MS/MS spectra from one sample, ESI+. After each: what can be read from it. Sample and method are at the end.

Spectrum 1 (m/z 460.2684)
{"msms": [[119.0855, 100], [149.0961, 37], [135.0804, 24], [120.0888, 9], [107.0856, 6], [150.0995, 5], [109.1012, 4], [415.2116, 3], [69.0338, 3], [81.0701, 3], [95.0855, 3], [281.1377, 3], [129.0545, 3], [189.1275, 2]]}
Main product ions: 149.0961 C10H13O+, 119.0855 C9H11+. Ion C26H38NO6+, likely [M+NH4]+ of C26H34O6; structure open. Retention 4.8 min.

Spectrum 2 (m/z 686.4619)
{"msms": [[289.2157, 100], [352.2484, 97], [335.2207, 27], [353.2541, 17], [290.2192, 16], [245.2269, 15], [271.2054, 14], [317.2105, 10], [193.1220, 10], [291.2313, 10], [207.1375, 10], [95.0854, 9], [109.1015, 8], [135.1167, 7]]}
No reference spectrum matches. Tentative formulas, best first: C40H64NO8+ (score 0.35, explains 95%). Low-mass fragments fit 135.1167 C10H15+, 109.1015 C8H13+, 95.0854 C7H11+. Retention 4.9 min.

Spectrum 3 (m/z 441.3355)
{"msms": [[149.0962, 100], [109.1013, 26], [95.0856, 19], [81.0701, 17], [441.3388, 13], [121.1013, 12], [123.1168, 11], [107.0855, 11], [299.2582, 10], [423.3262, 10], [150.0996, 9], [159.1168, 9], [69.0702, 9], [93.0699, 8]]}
Composition C29H45O3+; not identified further. A better scan would help confirm this. Retention 4.9 min.

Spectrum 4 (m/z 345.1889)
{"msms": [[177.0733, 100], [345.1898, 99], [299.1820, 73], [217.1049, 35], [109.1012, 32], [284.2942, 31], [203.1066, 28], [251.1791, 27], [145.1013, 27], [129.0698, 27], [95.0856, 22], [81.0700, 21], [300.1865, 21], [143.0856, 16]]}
Ion C21H29O2S+, likely [M+H]+ of C21H28O2S; structure open. Retention 4.9 min.

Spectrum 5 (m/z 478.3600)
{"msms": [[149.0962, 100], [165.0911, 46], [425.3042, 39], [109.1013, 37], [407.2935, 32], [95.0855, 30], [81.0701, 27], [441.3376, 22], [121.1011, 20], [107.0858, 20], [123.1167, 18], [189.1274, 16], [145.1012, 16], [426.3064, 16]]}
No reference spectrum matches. No formula scored well. Low-mass fragments fit 123.1167 C9H15+, 109.1013 C8H13+, 107.0858 C8H11+, 95.0855 C7H11+, 81.0701 C6H9+. Retention 4.9 min.

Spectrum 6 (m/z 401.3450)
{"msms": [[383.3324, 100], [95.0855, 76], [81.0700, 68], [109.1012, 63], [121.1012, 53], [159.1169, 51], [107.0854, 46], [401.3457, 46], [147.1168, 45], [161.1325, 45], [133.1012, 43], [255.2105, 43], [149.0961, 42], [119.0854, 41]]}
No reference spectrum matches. Tentative formulas, best first: C24H49O2S+ (score 0.08, explains 91%). Low-mass fragments fit 159.1169 C12H15+, 109.1012 C8H13+, 107.0854 C8H11+, 95.0855 C7H11+, 81.0700 C6H9+. Retention 4.9 min.

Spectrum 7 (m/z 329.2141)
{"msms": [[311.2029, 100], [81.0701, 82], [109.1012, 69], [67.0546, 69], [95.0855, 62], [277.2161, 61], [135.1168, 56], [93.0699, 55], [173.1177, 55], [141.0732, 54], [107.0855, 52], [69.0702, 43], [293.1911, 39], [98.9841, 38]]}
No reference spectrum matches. Tentative formulas, best first: C18H33O3S+ (score 0.57, explains 96%). Precursor loses H2O to 311.2029. Low-mass fragments fit 135.1168 C10H15+, 109.1012 C8H13+, 95.0855 C7H11+, 81.0701 C6H9+, 67.0546 C5H7+. Retention 4.9 min.

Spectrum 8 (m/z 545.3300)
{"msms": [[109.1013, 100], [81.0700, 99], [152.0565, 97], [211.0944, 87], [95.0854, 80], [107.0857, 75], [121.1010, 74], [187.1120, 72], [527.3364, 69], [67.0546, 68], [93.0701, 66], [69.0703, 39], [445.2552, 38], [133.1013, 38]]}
Tentative composition C26H50NaO10+. This spectrum alone may not be enough to confirm it. Retention 4.9 min.
Candidates for C26H50O10 [M+Na]+, with the chance of each: CCCCCCCCCCCC(=O)OCCOCCOCCOCCOCCOCCOCC(=O)O (34%); none of these (66%)

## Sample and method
Sample origin: Rattus norvegicus
Mass spectrometer: Q Exactive
Run details: material: feces
Dataset: ONR RatStudy
MassIVE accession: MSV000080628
